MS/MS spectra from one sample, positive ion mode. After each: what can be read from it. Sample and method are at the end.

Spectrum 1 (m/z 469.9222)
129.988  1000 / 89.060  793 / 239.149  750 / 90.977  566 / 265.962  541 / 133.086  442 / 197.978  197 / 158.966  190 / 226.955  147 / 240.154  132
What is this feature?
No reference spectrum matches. No formula scored well. Small ions: 89.060 C4H9O2+. Commonly read as 89.060 (polyethylene glycol unit), though other structures fit. tR 11.7 min.

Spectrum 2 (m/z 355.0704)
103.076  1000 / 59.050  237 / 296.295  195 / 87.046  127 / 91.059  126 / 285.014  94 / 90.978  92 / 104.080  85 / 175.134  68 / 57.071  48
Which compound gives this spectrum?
Reads as siloxane background ion. This scan alone may not settle the call. tR 11.7 min.

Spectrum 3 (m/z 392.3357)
149.026  1000 / 89.061  465 / 73.030  384 (C3H5O2+) / 195.126  215 / 57.071  194 (C4H9+) / 151.099  180 / 133.088  177 / 71.087  139 (C5H11+) / 150.029  67 / 80.949  59
Identity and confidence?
Ion C21H46NO5+, likely [M+NH4]+ of C21H42O5; structure open. tR 11.7 min.
Candidates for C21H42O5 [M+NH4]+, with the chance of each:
0.19 CCCCCCCCCCCCCCOCCOCCOCCOC=O (in silico)
0.81 none of these

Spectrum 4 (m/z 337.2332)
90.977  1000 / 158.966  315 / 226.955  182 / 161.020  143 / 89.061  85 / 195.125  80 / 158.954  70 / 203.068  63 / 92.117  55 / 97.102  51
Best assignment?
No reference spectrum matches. No formula scored well. Small ions: 97.102 C7H13+, 89.061 C4H9O2+. tR 11.7 min.

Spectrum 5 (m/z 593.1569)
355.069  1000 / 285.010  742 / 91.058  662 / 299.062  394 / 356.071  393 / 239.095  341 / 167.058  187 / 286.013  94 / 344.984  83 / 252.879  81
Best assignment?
Reads as siloxane background ion. tR 11.8 min.

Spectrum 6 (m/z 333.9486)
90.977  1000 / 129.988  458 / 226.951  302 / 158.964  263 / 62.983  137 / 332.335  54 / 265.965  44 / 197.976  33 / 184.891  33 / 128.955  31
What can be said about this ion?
Reads as inorganic or metal-containing ion. tR 11.8 min.

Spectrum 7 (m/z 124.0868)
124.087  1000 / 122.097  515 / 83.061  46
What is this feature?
Ion formula probably C6H10N3+. tR 11.8 min.

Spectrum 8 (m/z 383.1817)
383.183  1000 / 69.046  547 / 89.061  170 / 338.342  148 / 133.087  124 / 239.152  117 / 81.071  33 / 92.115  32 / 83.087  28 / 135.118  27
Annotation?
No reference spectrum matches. Formula candidates: C18H27N2O7+ 0.16. Small ions: 89.061 C4H9O2+, 83.087 C6H11+, 81.071 C6H9+, 69.046 C3H5N2+. Commonly read as 89.061 (polyethylene glycol unit), though other structures fit. tR 11.8 min.

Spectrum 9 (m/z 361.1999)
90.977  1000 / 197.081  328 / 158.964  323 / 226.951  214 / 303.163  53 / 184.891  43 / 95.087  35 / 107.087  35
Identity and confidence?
Ion formula probably C21H29O5+. The call may need more than this one scan. Some main peaks are unassigned, so the spectrum may be mixed. tR 11.8 min.

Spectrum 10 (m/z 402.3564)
283.263  1000 (C18H35O2+) / 402.358  362 (C23H48NO4+ (precursor)) / 90.977  226 / 284.267  215 / 129.988  161 / 226.955  73 / 158.964  69 / 265.963  58 / 62.983  48 / 283.234  47
What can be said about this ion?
Ion formula probably C23H48NO4+. tR 11.8 min.
Candidates, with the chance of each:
0.37 2-hexadecanoyloxyethyl-bis(2-hydroxyethyl)-methylazanium, CCCCCCCCCCCCCCCC(=O)OCC[N+](C)(CCO)CCO as [M]+
0.04 2-(2-prop-2-enoxyethoxy)ethyl hexadecanoate, C=CCOCCOCCOC(=O)CCCCCCCCCCCCCCC as [M+NH4]+
0.59 none of these

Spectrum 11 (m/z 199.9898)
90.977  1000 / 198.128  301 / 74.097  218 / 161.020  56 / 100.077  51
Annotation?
Reads as inorganic or metal-containing ion. This scan alone may not settle the call. tR 11.8 min.

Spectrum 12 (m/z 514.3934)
89.060  1000 (C4H9O2+) / 133.086  536 (C6H13O3+) / 371.227  475 (C16H35O9+) / 283.176  152 (C12H27O7+) / 177.114  134 (C8H17O4+) / 92.117  51 / 372.236  41 / 74.098  37 / 90.064  36 / 242.928  35
Identity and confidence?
Tentatively CCCCCCCCCOCCOCCOCCOCCOCCOCCOCCOCCO (C25H52O9, [M+NH4]+). Class: Organooxygen compounds. This scan alone may not settle the call. tR 11.8 min.
Candidates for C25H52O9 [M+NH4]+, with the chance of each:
0.57 CCCCCCCCCOCCOCCOCCOCCOCCOCCOCCOCCO
0.43 none of these

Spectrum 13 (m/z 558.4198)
89.060  1000 (C4H9O2+) / 133.088  356 (C6H13O3+) / 415.261  312 / 177.115  103 / 90.978  89 / 226.953  75 / 327.207  73 / 216.926  71 / 558.426  64 (C27H60NO10+ (precursor)) / 87.045  58 (C4H7O2+)
Which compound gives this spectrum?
Ion formula probably C27H60NO10+. This ion alone may not settle the call. tR 11.8 min.

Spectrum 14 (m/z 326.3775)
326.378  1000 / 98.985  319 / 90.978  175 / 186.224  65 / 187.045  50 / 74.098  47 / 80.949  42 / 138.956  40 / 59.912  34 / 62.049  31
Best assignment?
Ion formula probably C22H48N+. tR 11.8 min.

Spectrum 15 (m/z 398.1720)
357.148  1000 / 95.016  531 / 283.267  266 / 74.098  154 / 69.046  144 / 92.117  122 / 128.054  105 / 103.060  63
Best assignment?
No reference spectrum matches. No formula scored well. Small ions: 74.098 C4H12N+, 69.046 C3H5N2+. tR 11.8 min.

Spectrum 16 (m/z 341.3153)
296.258  1000 (C18H34NO2+) / 279.232  760 / 127.112  658 (C8H15O+) / 57.071  642 (C4H9+) / 81.071  322 (C6H9+) / 297.261  278 / 169.123  276 (C10H17O2+) / 95.087  250 (C7H11+) / 109.103  233 (C8H13+) / 67.056  208 (C5H7+)
Which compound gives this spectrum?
Ion formula probably C20H41N2O2+. tR 11.8 min.

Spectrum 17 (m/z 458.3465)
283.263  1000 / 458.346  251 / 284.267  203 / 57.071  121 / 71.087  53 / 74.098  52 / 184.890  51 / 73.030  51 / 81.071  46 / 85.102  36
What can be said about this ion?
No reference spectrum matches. Formula candidates: C25H48NO6+ 0.55. If C25H48NO6+: assigned ions: 283.263 C18H35O2+, 81.071 C6H9+, 74.098 C4H12N+, 73.030 C3H5O2+, 71.087 C5H11+, 57.071 C4H9+. tR 11.8 min.

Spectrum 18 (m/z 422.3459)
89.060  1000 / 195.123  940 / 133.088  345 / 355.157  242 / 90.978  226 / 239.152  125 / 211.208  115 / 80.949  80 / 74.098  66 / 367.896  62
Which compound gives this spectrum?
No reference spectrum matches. Formula candidates: C22H48NO6+ 0.48. Small ions: 89.060 C4H9O2+, 74.098 C4H12N+. Commonly read as 89.060 (polyethylene glycol unit), though other structures fit. tR 11.8 min.

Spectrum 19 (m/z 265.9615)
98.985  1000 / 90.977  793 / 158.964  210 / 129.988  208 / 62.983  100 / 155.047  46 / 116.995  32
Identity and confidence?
Reads as inorganic or metal-containing ion. tR 11.8 min.

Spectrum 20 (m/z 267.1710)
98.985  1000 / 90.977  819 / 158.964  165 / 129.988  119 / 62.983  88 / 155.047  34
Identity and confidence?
Ion formula probably C12H28O4P+. This scan alone may not settle the call. Some main peaks are unassigned, so the spectrum may be mixed. tR 11.8 min.

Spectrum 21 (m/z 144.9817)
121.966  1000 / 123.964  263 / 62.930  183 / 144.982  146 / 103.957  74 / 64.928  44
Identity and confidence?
Reads as inorganic or metal-containing ion. tR 11.8 min.

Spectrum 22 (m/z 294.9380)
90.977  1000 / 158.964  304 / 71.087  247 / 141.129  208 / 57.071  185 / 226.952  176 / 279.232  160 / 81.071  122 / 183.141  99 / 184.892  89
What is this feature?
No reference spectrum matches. No formula scored well. Small ions: 81.071 C6H9+, 71.087 C5H11+, 57.071 C4H9+. tR 11.8 min.

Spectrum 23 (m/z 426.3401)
89.060  1000 (C4H9O2+) / 133.086  412 (C6H13O3+) / 409.316  301 (C21H45O7+) / 57.071  233 (C4H9+) / 71.087  233 (C5H11+) / 85.103  183 (C6H13+) / 195.125  178 (C8H19O5+) / 283.176  119 (C12H27O7+) / 410.326  75 / 357.154  73
Identity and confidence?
Tentatively CCCCCCCCCOCCOCCOCCOCCOCCOCCO or a related isomer (C21H44O7, [M+NH4]+). Class: Organooxygen compounds. tR 11.8 min.
Candidates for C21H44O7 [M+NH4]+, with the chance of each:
0.37 CCCCCCCCCOCCOCCOCCOCCOCCOCCO
0.04 CC(C)CCCCCCOCCOCCOCCOCCOCCOCCO (in silico)
0.59 none of these

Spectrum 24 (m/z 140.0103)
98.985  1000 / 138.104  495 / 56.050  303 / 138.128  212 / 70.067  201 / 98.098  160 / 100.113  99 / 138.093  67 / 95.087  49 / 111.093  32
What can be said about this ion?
Ion formula probably C2H7NO4P+. tR 11.8 min.

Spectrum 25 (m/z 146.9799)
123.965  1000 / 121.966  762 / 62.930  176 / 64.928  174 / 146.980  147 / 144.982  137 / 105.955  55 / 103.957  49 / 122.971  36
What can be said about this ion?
Reads as inorganic or metal-containing ion. tR 11.8 min.

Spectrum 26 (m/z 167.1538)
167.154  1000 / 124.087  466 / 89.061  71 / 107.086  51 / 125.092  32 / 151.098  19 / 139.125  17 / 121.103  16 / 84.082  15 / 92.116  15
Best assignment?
Ion formula probably C10H19N2+. The call may need more than this one scan. tR 11.9 min.

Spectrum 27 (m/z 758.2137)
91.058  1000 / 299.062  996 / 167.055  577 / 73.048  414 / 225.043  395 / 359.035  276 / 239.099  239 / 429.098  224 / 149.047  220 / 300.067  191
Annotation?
Reads as siloxane background ion. tR 11.9 min.

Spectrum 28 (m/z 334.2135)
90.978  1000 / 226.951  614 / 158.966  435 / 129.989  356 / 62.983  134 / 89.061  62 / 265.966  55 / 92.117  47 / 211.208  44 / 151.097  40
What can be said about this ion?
Composition C18H33KNO2+; not identified further. This ion alone may not settle the call. Some main peaks are unassigned, so the spectrum may be mixed. tR 11.9 min.

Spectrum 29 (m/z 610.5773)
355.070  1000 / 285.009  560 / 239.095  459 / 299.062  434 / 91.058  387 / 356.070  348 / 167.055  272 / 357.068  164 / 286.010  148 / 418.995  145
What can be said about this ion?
Reads as siloxane background ion. tR 11.9 min.

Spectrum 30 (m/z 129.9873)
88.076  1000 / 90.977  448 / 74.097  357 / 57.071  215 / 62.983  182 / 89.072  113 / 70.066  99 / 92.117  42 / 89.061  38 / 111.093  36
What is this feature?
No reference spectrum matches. No formula scored well. tR 11.9 min.

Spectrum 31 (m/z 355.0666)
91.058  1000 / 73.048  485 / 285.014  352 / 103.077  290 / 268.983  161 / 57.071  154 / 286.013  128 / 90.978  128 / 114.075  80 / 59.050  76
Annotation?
Reads as siloxane background ion. tR 11.9 min.

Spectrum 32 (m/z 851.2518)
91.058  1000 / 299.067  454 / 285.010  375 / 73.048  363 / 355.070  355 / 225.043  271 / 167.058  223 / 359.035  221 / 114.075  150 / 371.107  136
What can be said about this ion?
Reads as siloxane background ion. tR 11.9 min.

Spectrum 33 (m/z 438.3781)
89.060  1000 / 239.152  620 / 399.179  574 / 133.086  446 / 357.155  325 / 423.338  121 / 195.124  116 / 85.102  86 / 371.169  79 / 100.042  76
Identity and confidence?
Ion formula probably C23H52NO6+. tR 11.9 min.

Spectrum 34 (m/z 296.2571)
90.977  1000 / 81.071  447 (C6H9+) / 121.101  446 (C9H13+) / 95.087  441 (C7H11+) / 83.087  441 (C6H11+) / 93.071  403 (C7H9+) / 135.119  400 (C10H15+) / 296.261  388 (C18H34NO2+ (precursor)) / 233.230  364 / 279.232  349 (C18H31O2+)
Annotation?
Composition C18H34NO2+; not identified further. tR 11.9 min.

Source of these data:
Species named by the depositors: Law enforcement seizures, Powder
Study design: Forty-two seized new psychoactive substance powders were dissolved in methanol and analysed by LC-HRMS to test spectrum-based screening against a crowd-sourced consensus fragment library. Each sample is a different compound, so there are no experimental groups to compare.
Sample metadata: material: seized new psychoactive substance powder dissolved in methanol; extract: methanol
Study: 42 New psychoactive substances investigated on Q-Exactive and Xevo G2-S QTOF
